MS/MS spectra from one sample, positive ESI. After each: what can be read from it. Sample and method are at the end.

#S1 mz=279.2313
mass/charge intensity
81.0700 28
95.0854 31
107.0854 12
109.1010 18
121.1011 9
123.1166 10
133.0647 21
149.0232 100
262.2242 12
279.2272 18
Composition C18H31O2+; not identified further. Retention 5.7 min.

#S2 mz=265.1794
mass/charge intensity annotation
81.0700 52 C6H9+
83.0856 29 C6H11+
95.0855 68 C7H11+
109.1013 50 C8H13+
121.1011 26 C9H13+
135.1165 30 C10H15+
149.1326 27 C11H17+
159.0804 100
247.2415 48
265.1798 98 precursor
Ion C16H25O3+, likely [M+H]+ of C16H24O3; structure open. Estimated probability 0.83. Retention 5.7 min.

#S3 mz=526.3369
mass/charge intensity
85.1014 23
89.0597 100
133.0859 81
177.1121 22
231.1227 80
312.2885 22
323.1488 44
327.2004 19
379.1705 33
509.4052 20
Formula candidates: C28H48NO8+, score 0.65. Assuming C28H48NO8+: fragment formulas: 327.2004 C14H31O8+, 323.1488 C17H23O6+, 312.2885 C19H38NO2+, 231.1227 C11H19O5+, 85.1014 C6H13+. Retention 5.7 min.

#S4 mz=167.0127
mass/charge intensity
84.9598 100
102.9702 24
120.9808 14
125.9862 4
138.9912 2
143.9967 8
Likely inorganic or metal-containing ion. Estimated probability 0.80. Retention 5.7 min.

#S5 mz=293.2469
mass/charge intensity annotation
81.0700 22 C6H9+
95.0855 36 C7H11+
109.1012 19 C8H13+
135.1168 18 C10H15+
147.1166 13 C11H15+
149.0233 58
201.1636 27
257.2262 100 C19H29+ (2 H2O lost)
275.2366 45 C19H31O+ (H2O lost)
293.2456 17 precursor
Ion C19H33O2+, likely [M+H]+ of C19H32O2; structure open. Estimated probability 0.87. Retention 5.7 min.

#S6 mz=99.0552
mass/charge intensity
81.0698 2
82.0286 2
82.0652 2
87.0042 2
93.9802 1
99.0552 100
Ion formula probably C4H7N2O+. Retention 5.7 min.

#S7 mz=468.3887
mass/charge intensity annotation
85.1012 18 C6H13+
89.0597 100
97.1011 4
111.1168 3
117.0908 3
133.0858 49
177.1120 14
257.2471 7 C16H33O2+
283.1746 11 C12H27O7+
451.3622 18 C24H51O7+ (NH3 lost)
Ion C24H54NO7+, likely [M+NH4]+ of C24H50O7; structure open. Likely class: Organooxygen compounds. Estimated probability 0.82. Retention 5.8 min.
Candidates for C24H50O7 [M+NH4]+, with the chance of each: Hexaethylene glycol monododecyl ether, CCCCCCCCCCCCOCCOCCOCCOCCOCCOCCO, p=38% | CCCCCCCCCCC(C)OCCOCCOCCOCCOCCOCCO (in silico), p=5% | something else, p=57%

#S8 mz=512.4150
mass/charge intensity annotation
85.1012 22 C6H13+
89.0597 100 C4H9O2+
111.1168 4 C8H15+
133.0858 62 C6H13O3+
177.1118 21 C8H17O4+
221.1367 6
257.2466 5 C16H33O2+
327.2018 14 C14H31O8+
454.9635 5
495.3864 21
Tentatively Dodecylheptaglycol, CCCCCCCCCCCCOCCOCCOCCOCCOCCOCCOCCO or a related isomer (C26H54O8, [M+NH4]+). Likely class: Organooxygen compounds. Estimated probability 0.69. Retention 5.8 min.
Candidates for C26H54O8 [M+NH4]+, with the chance of each: Dodecylheptaglycol, CCCCCCCCCCCCOCCOCCOCCOCCOCCOCCOCCO, p=69% | something else, p=31%

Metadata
Sample origin: Homo sapiens
Instrument: Q Exactive
This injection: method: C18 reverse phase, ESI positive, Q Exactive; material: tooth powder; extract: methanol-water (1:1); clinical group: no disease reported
Data set: phase2 1000 teeth
